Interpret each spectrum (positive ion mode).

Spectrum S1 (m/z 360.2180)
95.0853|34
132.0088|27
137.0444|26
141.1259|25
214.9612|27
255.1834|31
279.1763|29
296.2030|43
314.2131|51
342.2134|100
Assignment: Precursor loses CH2O2 to 314.2131, CH2O2 + H2O to 296.2030. Observed at 214 s.

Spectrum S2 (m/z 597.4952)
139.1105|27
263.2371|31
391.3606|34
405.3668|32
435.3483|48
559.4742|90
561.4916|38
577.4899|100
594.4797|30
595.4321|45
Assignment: Precursor loses HF to 577.4899. Observed at 350 s.

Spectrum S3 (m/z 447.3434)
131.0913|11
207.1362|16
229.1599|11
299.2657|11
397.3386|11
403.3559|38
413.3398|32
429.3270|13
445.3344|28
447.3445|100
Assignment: Best ion formula, uncertain: C28H47O4+. A better scan would help confirm this. Observed at 322 s.

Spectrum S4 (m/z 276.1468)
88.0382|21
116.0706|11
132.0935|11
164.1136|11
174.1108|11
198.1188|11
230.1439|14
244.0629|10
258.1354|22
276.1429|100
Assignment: Best ion formula, uncertain: C12H22NO6+. A better scan would help confirm this. Observed at 27 s.

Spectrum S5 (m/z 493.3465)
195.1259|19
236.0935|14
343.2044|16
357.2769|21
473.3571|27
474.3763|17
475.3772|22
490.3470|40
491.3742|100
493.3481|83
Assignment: No annotation. Observed at 308 s.

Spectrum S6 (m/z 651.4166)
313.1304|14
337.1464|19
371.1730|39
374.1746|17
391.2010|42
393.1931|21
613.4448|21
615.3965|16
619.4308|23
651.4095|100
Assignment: Precursor loses 2 H2O to 615.3965. Observed at 349 s.

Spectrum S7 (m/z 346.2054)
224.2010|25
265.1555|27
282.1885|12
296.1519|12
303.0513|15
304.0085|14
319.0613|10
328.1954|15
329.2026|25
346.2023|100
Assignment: Precursor loses H2O to 328.1954, CH2O2 + H2O to 282.1885. Observed at 204 s.

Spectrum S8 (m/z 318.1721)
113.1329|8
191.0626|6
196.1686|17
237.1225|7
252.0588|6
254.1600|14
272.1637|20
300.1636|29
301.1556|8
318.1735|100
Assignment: Precursor loses CH2O2 to 272.1637. By mass alone: 113.1329 C8H17+. Observed at 185 s.

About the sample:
Organism: Homo sapiens
Instrument: maXis
Data set: DrugMetabolism
Keywords: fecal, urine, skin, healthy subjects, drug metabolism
